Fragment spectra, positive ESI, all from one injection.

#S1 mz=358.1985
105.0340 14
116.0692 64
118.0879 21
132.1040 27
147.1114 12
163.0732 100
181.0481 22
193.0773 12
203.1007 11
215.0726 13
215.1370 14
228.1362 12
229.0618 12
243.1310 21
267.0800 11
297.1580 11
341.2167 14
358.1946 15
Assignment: Low-mass fragments fit 147.1114 C6H15N2O2+, 116.0692 C5H10NO2+. Retention 112 s.

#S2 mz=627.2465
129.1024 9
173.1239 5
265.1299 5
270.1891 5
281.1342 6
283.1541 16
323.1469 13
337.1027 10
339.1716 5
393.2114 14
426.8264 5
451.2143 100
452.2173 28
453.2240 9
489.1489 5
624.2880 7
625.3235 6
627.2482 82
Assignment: Mass differences fit C6H8O6 to 451.2143. Low-mass fragments fit 129.1024 C6H13N2O+. Retention 141 s.

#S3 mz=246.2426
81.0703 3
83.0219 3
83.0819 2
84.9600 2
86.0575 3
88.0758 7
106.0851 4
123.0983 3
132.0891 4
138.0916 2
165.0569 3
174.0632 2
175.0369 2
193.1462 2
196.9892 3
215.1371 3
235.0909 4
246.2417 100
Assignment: Ion formula C14H32NO2+; adduct and structure open. Retention 215 s.

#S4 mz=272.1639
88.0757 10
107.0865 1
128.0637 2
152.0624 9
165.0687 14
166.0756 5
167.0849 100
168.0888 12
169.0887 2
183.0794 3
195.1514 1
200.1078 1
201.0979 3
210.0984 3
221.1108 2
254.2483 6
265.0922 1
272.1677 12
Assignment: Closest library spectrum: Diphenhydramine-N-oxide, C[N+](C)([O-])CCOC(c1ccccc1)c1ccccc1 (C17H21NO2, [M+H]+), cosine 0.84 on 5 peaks; too weak to name it. Candidate ion formulas, none certain: C17H22NO2+ 0.61. Top candidate: [M+H]+ of C17H21NO2. Low-mass fragments fit 88.0757 C4H10NO+. Retention 215 s.

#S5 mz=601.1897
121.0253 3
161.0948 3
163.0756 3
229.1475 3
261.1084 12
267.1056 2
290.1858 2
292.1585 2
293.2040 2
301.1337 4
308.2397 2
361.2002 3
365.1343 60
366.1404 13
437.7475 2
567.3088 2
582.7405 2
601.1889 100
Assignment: Ion formula probably C28H34NaO13+. Estimated probability 0.59. Retention 232 s.

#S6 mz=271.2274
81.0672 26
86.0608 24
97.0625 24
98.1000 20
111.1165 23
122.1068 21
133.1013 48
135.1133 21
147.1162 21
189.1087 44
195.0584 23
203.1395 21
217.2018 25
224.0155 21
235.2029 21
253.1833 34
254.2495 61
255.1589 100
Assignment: Low-mass fragments fit 111.1165 C8H15+. Retention 256 s.

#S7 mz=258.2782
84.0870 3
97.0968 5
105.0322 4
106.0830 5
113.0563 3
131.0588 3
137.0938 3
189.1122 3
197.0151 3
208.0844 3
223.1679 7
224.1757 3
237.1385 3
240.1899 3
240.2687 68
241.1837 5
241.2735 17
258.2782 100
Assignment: Ion formula probably C16H36NO+. Retention 257 s.

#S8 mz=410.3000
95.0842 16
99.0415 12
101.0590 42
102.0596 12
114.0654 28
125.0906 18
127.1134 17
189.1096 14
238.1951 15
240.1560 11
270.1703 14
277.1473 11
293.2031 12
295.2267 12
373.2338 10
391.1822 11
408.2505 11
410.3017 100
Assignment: Low-mass fragments fit 114.0654 C4H8N3O+, 95.0842 C7H11+. Retention 260 s.

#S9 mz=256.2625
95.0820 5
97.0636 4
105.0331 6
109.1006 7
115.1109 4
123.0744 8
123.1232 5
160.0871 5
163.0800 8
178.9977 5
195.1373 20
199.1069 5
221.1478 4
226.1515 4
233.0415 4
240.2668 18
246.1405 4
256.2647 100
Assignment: No confident match or formula. Retention 261 s.

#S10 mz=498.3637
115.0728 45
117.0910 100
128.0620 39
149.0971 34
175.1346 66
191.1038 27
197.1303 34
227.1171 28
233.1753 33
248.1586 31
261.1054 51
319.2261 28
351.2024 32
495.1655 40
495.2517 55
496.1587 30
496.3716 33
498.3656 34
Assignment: Low-mass fragments fit 117.0910 C6H13O2+. Retention 262 s.

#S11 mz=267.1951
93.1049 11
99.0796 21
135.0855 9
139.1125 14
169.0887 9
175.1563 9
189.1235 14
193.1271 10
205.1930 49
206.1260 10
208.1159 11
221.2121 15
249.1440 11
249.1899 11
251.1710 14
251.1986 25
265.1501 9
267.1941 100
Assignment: Ion formula C16H27O3+; adduct and structure open. Retention 280 s.

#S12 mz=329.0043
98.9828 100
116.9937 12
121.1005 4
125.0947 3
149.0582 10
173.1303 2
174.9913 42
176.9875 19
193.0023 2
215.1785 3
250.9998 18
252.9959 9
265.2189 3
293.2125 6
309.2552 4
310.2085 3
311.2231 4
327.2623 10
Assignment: Candidate ion formulas, none certain: C6H11N4O8P2+ 0.10. Retention 284 s.

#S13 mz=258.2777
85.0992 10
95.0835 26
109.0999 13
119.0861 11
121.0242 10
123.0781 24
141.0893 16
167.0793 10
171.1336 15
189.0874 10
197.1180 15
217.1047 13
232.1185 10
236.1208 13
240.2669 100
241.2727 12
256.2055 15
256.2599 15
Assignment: Candidate ion formulas, none certain: C16H36NO+ 0.27. Mass differences fit H2O to 240.2669. Retention 290 s.

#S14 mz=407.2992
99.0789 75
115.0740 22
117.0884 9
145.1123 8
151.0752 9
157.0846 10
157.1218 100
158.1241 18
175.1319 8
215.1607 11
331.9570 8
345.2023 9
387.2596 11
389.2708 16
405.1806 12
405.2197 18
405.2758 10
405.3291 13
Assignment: Ion formula probably C21H43O7+. Estimated probability 0.59. Retention 291 s.
Chance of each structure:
C=CCOCC(C)OCC(C)OCC(C)OCC(C)OCC(C)OCC(C)O as [M+H]+ 0.21
PPG (7), CC(O)COC(C)COC(C)COC(C)COC(C)COC(C)COC(C)CO as [M+H-H2O]+ 0.13
CCC(C)(C)C(=O)OCC(C)OCC(C)OCC(C)OCC(C)OCC(C)O as [M+H]+ 0.06
C=C(C)OCC(C)OCC(C)OCC(C)OCC(C)OCC(C)OCC(C)O as [M+H]+ (in silico) 0.04
none of these 0.56

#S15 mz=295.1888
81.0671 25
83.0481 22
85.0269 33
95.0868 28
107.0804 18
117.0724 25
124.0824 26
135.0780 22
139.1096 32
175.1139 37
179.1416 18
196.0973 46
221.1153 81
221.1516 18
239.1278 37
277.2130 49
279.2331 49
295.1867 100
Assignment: Low-mass fragments fit 107.0804 C3H11N2O2+. Retention 298 s.

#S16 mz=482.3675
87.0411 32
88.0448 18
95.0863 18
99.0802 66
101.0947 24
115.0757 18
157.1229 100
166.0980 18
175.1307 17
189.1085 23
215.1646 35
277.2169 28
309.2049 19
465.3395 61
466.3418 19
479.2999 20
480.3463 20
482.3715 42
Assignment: Mass differences fit NH3 to 465.3395. Low-mass fragments fit 99.0802 C6H11O+. Retention 313 s.

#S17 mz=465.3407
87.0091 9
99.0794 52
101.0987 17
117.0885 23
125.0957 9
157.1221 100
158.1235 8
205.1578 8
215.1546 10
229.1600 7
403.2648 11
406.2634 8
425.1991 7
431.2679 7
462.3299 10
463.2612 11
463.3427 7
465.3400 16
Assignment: Ion formula probably C24H49O8+. Estimated probability 0.60. Retention 314 s.
Chance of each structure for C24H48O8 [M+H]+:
CCC(C)(C)C(=O)OCC(C)OCC(C)OCC(C)OCC(C)OCC(C)OCC(C)O 0.19
CCC(C)(C)C(=O)OCCCOCCCOCCCOCCCOCCCOCCCO 0.05
CCCCCCC(=O)OCCOCCOCCOCCOCCOCCOCCCCC 0.04
CCCCCCC(=O)OCCOCCOCCOCCOCCOCCOCC(C)CC 0.03
none of these 0.69

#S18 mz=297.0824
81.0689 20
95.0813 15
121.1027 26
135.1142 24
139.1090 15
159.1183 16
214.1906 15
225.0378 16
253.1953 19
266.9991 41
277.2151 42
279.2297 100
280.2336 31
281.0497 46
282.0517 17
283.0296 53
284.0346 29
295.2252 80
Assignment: Low-mass fragments fit 81.0689 C6H9+. Retention 323 s.

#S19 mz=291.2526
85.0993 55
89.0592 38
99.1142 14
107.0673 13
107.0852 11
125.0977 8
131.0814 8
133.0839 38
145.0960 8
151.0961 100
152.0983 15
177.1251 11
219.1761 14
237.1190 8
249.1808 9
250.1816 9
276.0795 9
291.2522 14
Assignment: C16H35O4+; most likely C16H34O4 as [M+H]+. No structure assigned. Retention 332 s.

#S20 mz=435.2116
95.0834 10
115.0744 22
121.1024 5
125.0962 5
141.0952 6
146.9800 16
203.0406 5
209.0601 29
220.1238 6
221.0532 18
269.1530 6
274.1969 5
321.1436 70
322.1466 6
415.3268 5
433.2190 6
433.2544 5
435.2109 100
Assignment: [M+Na]+ of C18H37O8P, probably bis(2-butoxyethyl) 2-(4-oxobutoxy)ethyl phosphate, CCCCOCCOP(=O)(OCCOCCCC)OCCOCCCC=O. Likely class: Organic phosphoric acids and derivatives. Estimated probability 0.71. Retention 340 s.
Chance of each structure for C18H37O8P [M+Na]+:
bis(2-butoxyethyl) 2-(4-oxobutoxy)ethyl phosphate, CCCCOCCOP(=O)(OCCOCCCC)OCCOCCCC=O 0.71
none of these 0.29

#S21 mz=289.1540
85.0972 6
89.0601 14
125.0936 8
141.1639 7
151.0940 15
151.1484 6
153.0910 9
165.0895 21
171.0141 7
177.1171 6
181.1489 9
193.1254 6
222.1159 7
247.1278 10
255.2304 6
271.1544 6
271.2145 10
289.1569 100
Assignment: Unassigned. Retention 340 s.

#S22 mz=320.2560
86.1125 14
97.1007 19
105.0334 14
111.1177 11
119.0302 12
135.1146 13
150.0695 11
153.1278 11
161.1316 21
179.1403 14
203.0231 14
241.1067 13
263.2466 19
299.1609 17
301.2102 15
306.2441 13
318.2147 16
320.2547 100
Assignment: Ion formula C18H35NNaO2+; adduct and structure open. Another ion of the same compound would help confirm this. Retention 355 s.

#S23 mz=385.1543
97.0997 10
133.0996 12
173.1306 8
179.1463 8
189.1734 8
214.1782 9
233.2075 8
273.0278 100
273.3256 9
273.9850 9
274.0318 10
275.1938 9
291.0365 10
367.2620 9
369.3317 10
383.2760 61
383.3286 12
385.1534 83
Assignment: [M+Na]+ of C20H27O4P; best candidate, uncertain: 2-Ethylhexyl diphenyl phosphate, CCCCC(CC)COP(=O)(Oc1ccccc1)Oc1ccccc1. Likely class: Organic phosphoric acids and derivatives. Estimated probability 0.58. Retention 412 s.
Chance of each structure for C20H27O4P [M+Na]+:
2-Ethylhexyl diphenyl phosphate, CCCCC(CC)COP(=O)(Oc1ccccc1)Oc1ccccc1 0.58
none of these 0.42

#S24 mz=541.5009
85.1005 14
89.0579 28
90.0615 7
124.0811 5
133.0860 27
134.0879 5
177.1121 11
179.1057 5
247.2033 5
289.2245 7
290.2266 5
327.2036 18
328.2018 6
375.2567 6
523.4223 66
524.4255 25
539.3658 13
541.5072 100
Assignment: Low-mass fragments fit 85.1005 C6H13+. Retention 414 s.

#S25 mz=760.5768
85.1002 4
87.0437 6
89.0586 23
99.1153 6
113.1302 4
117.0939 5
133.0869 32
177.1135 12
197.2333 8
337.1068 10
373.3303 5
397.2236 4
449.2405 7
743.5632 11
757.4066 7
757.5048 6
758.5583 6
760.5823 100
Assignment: Low-mass fragments fit 89.0586 C4H9O2+, 87.0437 C4H7O2+, 85.1002 C6H13+. Often a marker: 89.0586 (polyethylene glycol unit); isomers are possible. Retention 414 s.

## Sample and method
Sample origin: Homo sapiens
Instrument: maXis
Sample metadata: material: feces
Study: Danone fermentation study
Repository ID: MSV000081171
